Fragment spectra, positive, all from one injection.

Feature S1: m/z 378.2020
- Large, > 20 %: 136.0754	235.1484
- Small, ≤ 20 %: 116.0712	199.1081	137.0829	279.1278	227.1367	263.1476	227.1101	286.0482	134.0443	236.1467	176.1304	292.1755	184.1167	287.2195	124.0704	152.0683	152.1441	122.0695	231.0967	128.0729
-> Assigned ions: 235.1484 C18H19+, 227.1367 C11H19N2O3+, 199.1081 C9H15N2O3+, 136.0754 C8H10NO+, 116.0712 C5H10NO2+. Likely Tyr-Val-Pro, CC(C)C(NC(=O)C(N)Cc1ccc(O)cc1)C(=O)N1CCCC1C(=O)O or a close isomer (C19H27N3O5, [M+H]+). (p = 0.76). It comes off at 2.3 min.
Candidates for C19H27N3O5 [M+H]+, with the chance of each: Tyr-Val-Pro, CC(C)C(NC(=O)C(N)Cc1ccc(O)cc1)C(=O)N1CCCC1C(=O)O 0.76 | not listed 0.24

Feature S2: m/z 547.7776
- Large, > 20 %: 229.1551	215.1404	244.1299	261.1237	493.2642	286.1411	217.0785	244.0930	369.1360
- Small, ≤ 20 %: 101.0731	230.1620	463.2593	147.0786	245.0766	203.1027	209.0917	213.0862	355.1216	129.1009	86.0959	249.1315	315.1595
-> By mass alone: 86.0959 C5H12N+. No formula scored well. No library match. It comes off at 2.9 min.

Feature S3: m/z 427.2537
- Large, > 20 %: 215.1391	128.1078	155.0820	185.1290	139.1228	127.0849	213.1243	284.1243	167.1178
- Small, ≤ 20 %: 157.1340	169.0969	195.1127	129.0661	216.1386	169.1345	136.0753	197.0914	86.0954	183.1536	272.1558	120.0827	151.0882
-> C20H35N4O6+; most likely C20H34N4O6 as [M+H]+. No structure assigned. This scan alone may not settle the call. (p = 0.73). It comes off at 3.0 min.

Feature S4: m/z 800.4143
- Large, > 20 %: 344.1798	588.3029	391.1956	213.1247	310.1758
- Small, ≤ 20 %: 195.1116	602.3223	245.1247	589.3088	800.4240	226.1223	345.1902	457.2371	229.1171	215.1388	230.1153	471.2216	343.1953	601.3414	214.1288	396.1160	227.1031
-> Fragment formulas: 245.1247 C9H17N4O4+, 213.1247 C10H17N2O3+, 195.1116 C10H15N2O2+. C39H58N7O11+; most likely C39H57N7O11 as [M+H]+. No structure assigned. (p = 0.88). It comes off at 3.9 min.

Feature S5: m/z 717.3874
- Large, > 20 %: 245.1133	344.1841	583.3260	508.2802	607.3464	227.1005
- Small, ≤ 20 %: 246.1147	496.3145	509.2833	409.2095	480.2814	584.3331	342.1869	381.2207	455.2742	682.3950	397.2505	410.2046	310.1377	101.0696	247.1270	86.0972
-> By mass alone: 101.0696 C4H9N2O+, 86.0972 C5H12N+. No formula scored well. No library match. It comes off at 4.3 min.

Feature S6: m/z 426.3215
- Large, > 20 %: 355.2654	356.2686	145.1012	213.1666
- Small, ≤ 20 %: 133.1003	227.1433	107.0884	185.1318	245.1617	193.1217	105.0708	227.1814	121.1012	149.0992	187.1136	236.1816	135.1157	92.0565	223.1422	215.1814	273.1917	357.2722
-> Fragment formulas: 355.2654 C24H35O2+, 227.1433 C16H19O+, 145.1012 C11H13+, 133.1003 C10H13+. Likely cholic acid, CC(CCC(=O)O)C1CCC2C3C(O)CC4CC(O)CCC4(C)C3CC(O)C12C or a close isomer (C24H40O5, [M+NH4]+). Class: Steroids and steroid derivatives. (p = 0.75). It comes off at 5.2 min.
Candidates for C24H40O5 [M+NH4]+, with the chance of each: avicholic acid, CC(CCC(=O)O)C1C(O)CC2C3C(O)CC4CC(O)CCC4(C)C3CCC21C 0.05 | cholic acid, CC(CCC(=O)O)C1CCC2C3C(O)CC4CC(O)CCC4(C)C3CC(O)C12C 0.05 | not listed 0.90

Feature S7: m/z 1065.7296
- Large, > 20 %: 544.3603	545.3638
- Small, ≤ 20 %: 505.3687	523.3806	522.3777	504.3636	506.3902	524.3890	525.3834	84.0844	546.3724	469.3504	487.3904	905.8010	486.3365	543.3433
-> The ion is C60H102N2NaO12+. Some main peaks are unassigned, so the spectrum may be mixed. It comes off at 5.6 min.

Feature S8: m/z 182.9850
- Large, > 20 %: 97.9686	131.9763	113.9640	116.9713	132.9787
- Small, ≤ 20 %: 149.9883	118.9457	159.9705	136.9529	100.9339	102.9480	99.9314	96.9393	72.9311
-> Likely inorganic or metal-containing ion. (p = 0.80). It comes off at 13.6 min.

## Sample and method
Acquired on: maXis
Setting: bioreactor
Treatment: Leucochoic acid
Time: 24 h
Dataset: Bile Acid Bioreactor Samples
Keywords: Bile Acids
MassIVE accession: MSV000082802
